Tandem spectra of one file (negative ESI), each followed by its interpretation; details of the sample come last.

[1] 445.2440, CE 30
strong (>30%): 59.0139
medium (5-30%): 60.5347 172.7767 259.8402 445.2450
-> Ion formula probably C22H37O9-. A better scan would help confirm this. Confidence 0.89. The spectrum may be mixed. tR 10.0 min.
Peak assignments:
  445.2450 = C22H37O9- (precursor)
  59.0139 = C2H3O2-

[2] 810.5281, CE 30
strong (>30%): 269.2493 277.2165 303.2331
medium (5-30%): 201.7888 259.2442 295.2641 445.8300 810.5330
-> Ion formula probably C44H77NO10P-. tR 10.0 min.
Peak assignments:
  810.5330 = C44H77NO10P- (precursor)
  303.2331 = C20H31O2-
  295.2641 = C19H35O2-
  277.2165 = C18H29O2-
  269.2493 = C17H33O2-

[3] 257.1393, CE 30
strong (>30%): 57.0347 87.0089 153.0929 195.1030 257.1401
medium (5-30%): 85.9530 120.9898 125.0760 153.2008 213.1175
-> Ion formula probably C13H21O5-. Confidence 0.80. The spectrum may be mixed. tR 10.1 min.
Peak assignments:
  257.1401 = C13H21O5- (precursor)
  195.1030 = C11H15O3- loss of C2H6O2
  153.0929 = C9H13O2- loss of C4H8O3
  87.0089 = C3H3O3- loss of C10H18O2
  57.0347 = C3H5O-

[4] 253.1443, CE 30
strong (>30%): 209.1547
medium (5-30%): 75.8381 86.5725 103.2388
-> Ion C14H21O4-, likely [M-H]- of C14H22O4; structure open. A better scan would help confirm this. Confidence 0.73. The spectrum may be mixed. tR 10.1 min.
Candidates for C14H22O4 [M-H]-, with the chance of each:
  C=C1C(=O)OC(CCCCCCCC)C1C(=O)O: 23%
  4-methyl-2-octyl-5-oxo-2H-furan-3-carboxylic acid, CCCCCCCCC1OC(=O)C(C)=C1C(=O)O: 3%
  other: 74%
Peak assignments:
  209.1547 = C13H21O2- loss of CO2

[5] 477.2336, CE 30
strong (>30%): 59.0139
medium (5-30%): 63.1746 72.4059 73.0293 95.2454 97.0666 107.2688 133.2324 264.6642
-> Ion formula C22H37O11-; adduct and structure open. Confidence 0.96. tR 10.1 min.
Peak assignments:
  97.0666 = C6H9O-
  73.0293 = C3H5O2-
  59.0139 = C2H3O2-

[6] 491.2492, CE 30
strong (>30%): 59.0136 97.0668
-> Ion formula probably C23H39O11-. Another ion of the same compound would help confirm this. Confidence 0.80. tR 10.1 min.
Peak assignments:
  97.0668 = C6H9O-
  59.0136 = C2H3O2-

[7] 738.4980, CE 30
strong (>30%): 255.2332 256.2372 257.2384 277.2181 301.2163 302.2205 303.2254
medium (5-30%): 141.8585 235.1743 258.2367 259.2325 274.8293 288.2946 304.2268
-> A weak lead: PE 36:5, C41H72NO8P, [M-H]-. The selected precursor is its M+2 isotope peak. Confidence 0.67. tR 10.1 min.

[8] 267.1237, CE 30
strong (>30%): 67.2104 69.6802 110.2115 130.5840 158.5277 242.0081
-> Ion formula probably C14H19O5-. Another ion of the same compound would help confirm this. The spectrum may be mixed. tR 10.1 min.

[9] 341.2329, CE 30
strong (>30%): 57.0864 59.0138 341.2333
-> Ion formula C19H33O5-; adduct and structure open. A better scan would help confirm this. Confidence 0.97. The spectrum may be mixed. tR 10.1 min.
Peak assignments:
  341.2333 = C19H33O5- (precursor)
  59.0138 = C2H3O2-

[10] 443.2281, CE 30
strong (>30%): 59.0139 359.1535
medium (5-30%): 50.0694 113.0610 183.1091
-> Ion formula probably C22H35O9-. Another ion of the same compound would help confirm this. Confidence 0.86. The spectrum may be mixed. tR 10.1 min.
Peak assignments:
  113.0610 = C6H9O2-
  59.0139 = C2H3O2-

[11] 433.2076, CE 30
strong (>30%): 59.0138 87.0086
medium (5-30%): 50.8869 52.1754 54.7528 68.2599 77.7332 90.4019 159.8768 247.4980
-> Ion formula C20H33O10-; adduct and structure open. Confidence 0.93. tR 10.1 min.
Peak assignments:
  87.0086 = C3H3O3-
  59.0138 = C2H3O2-

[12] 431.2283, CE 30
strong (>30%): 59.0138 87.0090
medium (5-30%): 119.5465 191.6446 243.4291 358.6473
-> Ion formula probably C21H35O9-. Confidence 0.57. The spectrum may be mixed. tR 10.1 min.
Peak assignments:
  87.0090 = C3H3O3-
  59.0138 = C2H3O2-

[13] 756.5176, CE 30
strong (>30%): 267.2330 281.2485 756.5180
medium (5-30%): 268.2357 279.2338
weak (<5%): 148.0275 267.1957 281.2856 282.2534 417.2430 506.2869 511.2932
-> Ion formula probably C41H75NO9P-. A better scan would help confirm this. Confidence 0.71. tR 10.1 min.
Peak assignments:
  756.5180 = C41H75NO9P- (precursor)
  281.2485 = C18H33O2-
  279.2338 = C18H31O2-
  267.2330 = C17H31O2-

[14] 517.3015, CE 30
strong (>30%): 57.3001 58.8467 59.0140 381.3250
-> Ion formula probably C26H45O10-. Another ion of the same compound would help confirm this. The spectrum may be mixed. tR 10.1 min.

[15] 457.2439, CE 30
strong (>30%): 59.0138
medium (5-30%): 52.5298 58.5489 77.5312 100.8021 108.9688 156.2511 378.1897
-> Ion formula probably C23H37O9-. A better scan would help confirm this. Much of the strong signal is not assigned to this ion. The spectrum may be mixed. tR 10.1 min.

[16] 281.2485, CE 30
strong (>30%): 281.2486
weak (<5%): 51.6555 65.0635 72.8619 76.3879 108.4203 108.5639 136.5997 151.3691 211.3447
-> Ion formula C18H33O2-; adduct and structure open. A better scan would help confirm this. tR 10.1 min.

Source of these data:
MS platform: Thermo Orbitrap ID-X Tribrid
Study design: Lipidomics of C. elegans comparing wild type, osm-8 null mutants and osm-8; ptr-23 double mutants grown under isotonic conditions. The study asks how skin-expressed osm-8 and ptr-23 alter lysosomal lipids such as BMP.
Run type: pooled QC
Method: negative mode lipidomics, C18
Run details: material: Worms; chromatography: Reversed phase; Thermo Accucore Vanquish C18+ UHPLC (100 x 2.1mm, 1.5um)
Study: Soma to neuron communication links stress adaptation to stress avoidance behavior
